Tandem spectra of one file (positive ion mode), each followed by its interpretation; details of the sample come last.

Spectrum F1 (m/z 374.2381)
[87.044]=100 = C4H7O2+
[89.060]=24 = C4H9O2+
[95.049]=4
[99.044]=3
[101.060]=4
[103.039]=6 = C4H7O3+
[103.075]=4 = C5H11O2+
[109.065]=3
[113.060]=6 = C6H9O2+
[121.086]=3
[131.070]=33 = C6H11O3+
[133.086]=14
[175.096]=12 = C8H15O4+ (C7H21NO5 lost)
[177.054]=3
[177.112]=4
[195.122]=4
[205.085]=3
[207.123]=5
[219.122]=13
[239.148]=5 = C10H23O6+ (C5H13NO3 lost)
[247.096]=5
[265.107]=3
[275.091]=6
[275.127]=6
[293.102]=8
[293.137]=5
[303.086]=4
[303.122]=6
[307.174]=5 = C14H27O7+ (CH9NO2 lost)
[311.111]=6
[321.096]=10
[321.133]=10
[339.107]=14
[339.144]=7
[357.116]=5
[374.233]=5
ID: Best ion formula, uncertain: C15H36NO9+. This spectrum alone may not be enough to confirm it. tR 3.4 min.

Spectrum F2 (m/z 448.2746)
[87.044]=100 = C4H7O2+
[89.060]=22 = C4H9O2+
[95.049]=5 = C6H7O+
[113.059]=16 = C6H9O2+
[117.091]=3
[131.070]=16 = C6H11O3+
[133.086]=12
[157.086]=4
[175.096]=5 = C8H15O4+
[177.112]=4 = C8H17O4+
[201.112]=3
[219.122]=6 = C10H19O5+
[395.226]=4 = C18H35O9+ (2 H2O + NH3 lost)
ID: Best ion formula, uncertain: C18H42NO11+. tR 3.6 min.

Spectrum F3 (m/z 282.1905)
[87.044]=12 = C4H7O2+ (C8H21NO4 lost)
[89.023]=11 = C3H5O3+ (C9H23NO3 lost)
[89.060]=13 = C4H9O2+ (C8H19NO4 lost)
[93.070]=5 = C7H9+ (C5H19NO6 lost)
[101.060]=100 = C5H9O2+ (C7H19NO4 lost)
[103.039]=10 = C4H7O3+ (C8H21NO3 lost)
[103.075]=29 = C5H11O2+ (C7H17NO4 lost)
[107.085]=6 = C8H11+ (C4H17NO6 lost)
[113.059]=10 = C6H9O2+ (C6H19NO4 lost)
[115.075]=39 = C6H11O2+ (C6H17NO4 lost)
[117.091]=10 = C6H13O2+ (C6H15NO4 lost)
[133.086]=6
[147.101]=14 = C7H15O3+ (C5H13NO3 lost)
[149.096]=7 = C10H13O+ (C2H15NO5 lost)
[159.101]=6
[163.111]=7 = C11H15O+ (CH13NO5 lost)
[165.112]=8 = C7H17O4+ (C5H11NO2 lost)
[167.106]=8 = C10H15O2+ (C2H13NO4 lost)
[201.092]=6
[204.100]=6
[218.119]=6
[219.103]=9
[222.111]=6
[222.147]=6
[229.088]=17
[236.091]=6
[236.127]=8
[246.115]=11
[247.060]=8
[247.098]=23
[264.088]=12
[264.124]=24
[264.159]=12
[264.195]=7
[265.109]=19
[265.167]=5
ID: Best ion formula, uncertain: C12H28NO6+. Another ion of the same compound would help confirm this. tR 3.6 min.

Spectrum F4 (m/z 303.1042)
[81.070]=1 = C6H9+
[83.049]=1 = C5H7O+
[85.065]=1 = C5H9O+
[91.054]=1 = C7H7+
[95.049]=1 = C6H7O+
[95.085]=1 = C7H11+
[97.065]=1 = C6H9O+
[99.044]=1 = C5H7O2+
[105.070]=1 = C8H9+ (C3H11NaO8 lost)
[107.085]=1 = C8H11+ (C3H9NaO8 lost)
[109.064]=1 = C7H9O+ (C4H11NaO7 lost)
[113.059]=1 = C6H9O2+ (C5H11NaO6 lost)
[119.085]=1 = C9H11+ (C2H9NaO8 lost)
[121.064]=1 = C8H9O+ (C3H11NaO7 lost)
[123.080]=1 = C8H11O+ (C3H9NaO7 lost)
[125.060]=1 = C7H9O2+ (C4H11NaO6 lost)
[133.100]=1
[135.080]=1 = C9H11O+ (C2H9NaO7 lost)
[137.059]=1 = C8H9O2+ (C3H11NaO6 lost)
[147.080]=1 = C10H11O+ (CH9NaO7 lost)
[149.096]=1 = C10H13O+ (CH7NaO7 lost)
[151.075]=1 = C9H11O2+ (C2H9NaO6 lost)
[161.096]=1 = C11H13O+ (H7NaO7 lost)
[165.090]=1 = C10H13O2+ (CH7NaO6 lost)
[175.111]=1
[193.085]=1
[203.106]=1
[221.118]=1
[245.099]=13 = C9H18NaO6+ (C2H2O2 lost)
[245.135]=1
[250.115]=1
[268.124]=1
[285.087]=1
[285.122]=1
[285.158]=1
[303.104]=100 = C11H20NaO8+ precursor
ID: Best ion formula, uncertain: C11H20NaO8+. This scan alone may not settle the call. tR 3.4 min.

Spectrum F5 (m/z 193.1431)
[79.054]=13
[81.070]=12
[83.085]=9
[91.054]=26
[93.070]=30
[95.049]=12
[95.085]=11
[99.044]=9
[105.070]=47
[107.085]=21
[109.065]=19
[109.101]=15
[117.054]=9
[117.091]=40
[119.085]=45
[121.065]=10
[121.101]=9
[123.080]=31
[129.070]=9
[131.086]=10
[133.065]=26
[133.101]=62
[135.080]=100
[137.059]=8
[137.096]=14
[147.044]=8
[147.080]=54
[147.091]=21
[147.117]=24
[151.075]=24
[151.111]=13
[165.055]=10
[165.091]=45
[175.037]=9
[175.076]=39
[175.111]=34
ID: Likely formula C9H20O4 ([M+H]+, ion C9H21O4+). tR 3.5 min.

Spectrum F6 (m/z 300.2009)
[87.044]=100 = C4H7O2+
[131.070]=20 = C6H11O3+ (C6H19NO4 lost)
[219.122]=27 = C10H19O5+ (C2H11NO2 lost)
[237.132]=9 = C10H21O6+ (C2H9NO lost)
[247.132]=3
[265.106]=3
[283.116]=2
ID: [M+NH4]+ of C12H26O7; best candidate, uncertain: Hexaethylene glycol, OCCOCCOCCOCCOCCOCCO. tR 3.7 min.
Ranked candidates for C12H26O7 [M+NH4]+: Hexaethylene glycol, OCCOCCOCCOCCOCCOCCO: 0.61 | not listed: 0.39

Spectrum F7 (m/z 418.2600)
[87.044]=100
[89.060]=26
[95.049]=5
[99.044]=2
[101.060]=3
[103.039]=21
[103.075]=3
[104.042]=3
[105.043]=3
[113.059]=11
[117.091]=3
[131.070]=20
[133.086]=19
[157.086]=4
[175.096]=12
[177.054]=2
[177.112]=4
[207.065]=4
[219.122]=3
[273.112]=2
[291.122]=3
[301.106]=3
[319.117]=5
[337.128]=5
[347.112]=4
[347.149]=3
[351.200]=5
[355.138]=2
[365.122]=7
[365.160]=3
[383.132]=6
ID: Small ions: 131.070 C6H11O3+, 113.059 C6H9O2+, 103.039 C4H7O3+, 89.060 C4H9O2+, 87.044 C4H7O2+. No confident formula. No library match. tR 3.6 min.

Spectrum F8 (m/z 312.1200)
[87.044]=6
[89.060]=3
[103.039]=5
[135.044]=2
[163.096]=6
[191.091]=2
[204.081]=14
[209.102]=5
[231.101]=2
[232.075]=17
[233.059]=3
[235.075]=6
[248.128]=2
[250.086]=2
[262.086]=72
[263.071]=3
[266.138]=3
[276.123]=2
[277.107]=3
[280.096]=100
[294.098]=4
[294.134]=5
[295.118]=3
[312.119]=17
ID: Small ions: 163.096 C7H15O4+, 103.039 C4H7O3+, 87.044 C4H7O2+. No confident formula. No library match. tR 3.4 min.

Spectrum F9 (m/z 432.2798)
[87.044]=6 = C4H7O2+
[89.059]=100 = C4H9O2+
[131.070]=2
[133.086]=70
[177.112]=20 = C8H17O4+
[221.138]=3
[327.200]=2
[415.253]=17 = C18H39O10+ (NH3 lost)
ID: Likely Nonaethylene glycol, OCCOCCOCCOCCOCCOCCOCCOCCOCCO (C18H38O10, [M+NH4]+). Likely class: Organooxygen compounds. tR 3.7 min.
Ranked candidates for C18H38O10 [M+NH4]+: Nonaethylene glycol, OCCOCCOCCOCCOCCOCCOCCOCCOCCO: 0.88 | not listed: 0.12

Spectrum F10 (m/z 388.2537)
[87.044]=11 = C4H7O2+
[89.060]=100 = C4H9O2+
[99.044]=3
[131.070]=4
[133.086]=71
[147.043]=4
[173.095]=4
[177.112]=22 = C8H17O4+
[201.090]=4 = C13H13O2+ (C3H25NO7 lost)
[215.107]=4
[219.102]=4
[229.086]=3
[231.101]=3
[243.101]=5
[245.117]=4
[247.096]=5
[261.111]=7
[265.106]=4
[271.096]=6
[271.132]=4
[275.092]=3
[279.122]=4
[289.106]=12
[289.143]=6
[293.101]=5
[307.117]=17
[317.101]=9
[317.138]=7
[325.128]=9
[335.112]=21
[335.148]=10
[353.084]=3
[353.122]=21
[353.160]=7
[371.132]=8
[371.227]=29 = C16H35O9+ (NH3 lost)
ID: Likely Octaethylene glycol, OCCOCCOCCOCCOCCOCCOCCOCCO (C16H34O9, [M+NH4]+). tR 3.7 min.
Ranked candidates for C16H34O9 [M+NH4]+: Octaethylene glycol, OCCOCCOCCOCCOCCOCCOCCOCCO: 0.83 | not listed: 0.17

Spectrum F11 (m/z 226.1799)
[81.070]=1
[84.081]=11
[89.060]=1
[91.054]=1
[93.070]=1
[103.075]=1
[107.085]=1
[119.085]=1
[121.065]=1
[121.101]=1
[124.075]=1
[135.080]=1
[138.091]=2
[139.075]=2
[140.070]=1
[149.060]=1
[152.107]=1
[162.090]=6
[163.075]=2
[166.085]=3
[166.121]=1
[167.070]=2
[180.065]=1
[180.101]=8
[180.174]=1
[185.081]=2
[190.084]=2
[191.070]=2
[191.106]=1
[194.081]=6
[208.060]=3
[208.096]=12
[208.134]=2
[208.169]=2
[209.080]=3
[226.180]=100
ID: Best ion formula, uncertain: C13H24NO2+. Another ion of the same compound would help confirm this. tR 3.5 min.

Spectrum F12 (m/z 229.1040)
[81.070]=4 = C6H9+ (C3H9NaO5 lost)
[93.070]=7 = C7H9+ (C2H9NaO5 lost)
[95.049]=45 = C6H7O+ (C3H11NaO4 lost)
[95.085]=7 = C7H11+ (C2H7NaO5 lost)
[97.065]=2
[99.044]=62 = C5H7O2+ (C4H11NaO3 lost)
[105.070]=5 = C8H9+ (CH9NaO5 lost)
[107.085]=6 = C8H11+ (CH7NaO5 lost)
[109.065]=21 = C7H9O+ (C2H9NaO4 lost)
[109.101]=4 = C8H13+ (CH5NaO5 lost)
[111.080]=5 = C7H11O+ (C2H7NaO4 lost)
[119.085]=6 = C9H11+ (H7NaO5 lost)
[121.101]=3
[123.080]=12 = C8H11O+ (CH7NaO4 lost)
[133.065]=3 = C9H9O+ (H9NaO4 lost)
[133.101]=8
[135.080]=12 = C9H11O+ (H7NaO4 lost)
[137.060]=3 = C8H9O2+ (CH9NaO3 lost)
[137.096]=4 = C9H13O+ (H5NaO4 lost)
[147.080]=6
[149.096]=2
[151.075]=9 = C9H11O2+ (H7NaO3 lost)
[151.111]=11
[153.091]=19 = C9H13O2+ (H5NaO3 lost)
[157.083]=6 = C6H14NaO3+ (C3H4O2 lost)
[165.091]=15
[169.086]=6 = C9H13O3+ (H5NaO2 lost)
[169.122]=25
[175.075]=2
[175.112]=4
[183.101]=5
[193.086]=12
[193.122]=5
[211.097]=11
[211.132]=8
[229.104]=100 = C9H18NaO5+ precursor
ID: Best ion formula, uncertain: C9H18NaO5+. Another ion of the same compound would help confirm this. tR 3.5 min.

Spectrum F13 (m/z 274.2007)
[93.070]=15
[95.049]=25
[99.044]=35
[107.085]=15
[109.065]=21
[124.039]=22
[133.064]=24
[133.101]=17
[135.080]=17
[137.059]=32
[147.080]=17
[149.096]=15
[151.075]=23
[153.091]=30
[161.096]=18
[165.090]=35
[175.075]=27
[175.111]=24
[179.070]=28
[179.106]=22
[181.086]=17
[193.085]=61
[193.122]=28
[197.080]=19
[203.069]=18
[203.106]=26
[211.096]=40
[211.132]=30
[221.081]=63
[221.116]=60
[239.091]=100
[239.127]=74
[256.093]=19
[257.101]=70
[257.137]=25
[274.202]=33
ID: The ion is C14H28NO4+. Much of the strong signal is not assigned to this ion. tR 3.6 min.

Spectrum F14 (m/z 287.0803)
[81.070]=9 = C6H9+
[93.070]=5 = C7H9+ (C2H12O6P2 lost)
[95.049]=7 = C6H7O+ (C3H14O5P2 lost)
[97.005]=12 = CH6O3P+ (C8H15O3P lost)
[97.065]=6 = C6H9O+ (C3H12O5P2 lost)
[99.044]=6 = C5H7O2+ (C4H14O4P2 lost)
[99.080]=9 = C6H11O+ (C3H10O5P2 lost)
[105.070]=5 = C8H9+ (CH12O6P2 lost)
[107.086]=5 = C8H11+ (CH10O6P2 lost)
[109.065]=7 = C7H9O+ (C2H12O5P2 lost)
[111.044]=8 = C6H7O2+ (C3H14O4P2 lost)
[119.085]=5 = C9H11+ (H10O6P2 lost)
[123.080]=6 = C8H11O+ (CH10O5P2 lost)
[125.059]=5 = C7H9O2+ (C2H12O4P2 lost)
[135.020]=5 = C4H8O3P+ (C5H13O3P lost)
[135.080]=5 = C9H11O+ (H10O5P2 lost)
[139.075]=4 = C8H11O2+ (CH10O4P2 lost)
[145.101]=4
[149.096]=4
[151.075]=4 = C9H11O2+ (H10O4P2 lost)
[163.075]=6
[165.091]=5
[177.067]=100 = C7H14O3P+ (C2H7O3P lost)
[177.089]=8
[181.086]=5
[187.111]=5
[191.106]=6
[197.044]=39
[205.086]=8
[205.122]=6
[209.080]=5
[223.096]=6
[233.117]=6
[251.091]=8
[251.127]=8
[287.080]=26 = C9H21O6P2+ precursor
ID: Likely CCC1(COP(C)(=O)OC)COP(C)(=O)OC1 (C9H20O6P2, [M+H]+). Likely class: Organooxygen compounds. This scan alone may not settle the call. tR 3.6 min.
Ranked candidates for C9H20O6P2 [M+H]+: CCC1(COP(C)(=O)OC)COP(C)(=O)OC1: 0.73 | not listed: 0.27

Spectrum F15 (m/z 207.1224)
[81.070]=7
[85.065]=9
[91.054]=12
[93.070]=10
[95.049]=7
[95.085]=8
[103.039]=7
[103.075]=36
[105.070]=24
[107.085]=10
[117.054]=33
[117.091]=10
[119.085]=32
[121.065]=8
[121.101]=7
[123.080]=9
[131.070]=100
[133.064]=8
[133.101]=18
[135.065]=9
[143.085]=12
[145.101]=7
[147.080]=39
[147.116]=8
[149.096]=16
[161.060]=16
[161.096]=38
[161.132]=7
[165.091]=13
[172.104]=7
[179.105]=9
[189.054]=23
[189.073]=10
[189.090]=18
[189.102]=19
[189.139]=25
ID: Best ion formula, uncertain: C9H19O5+. tR 3.4 min.
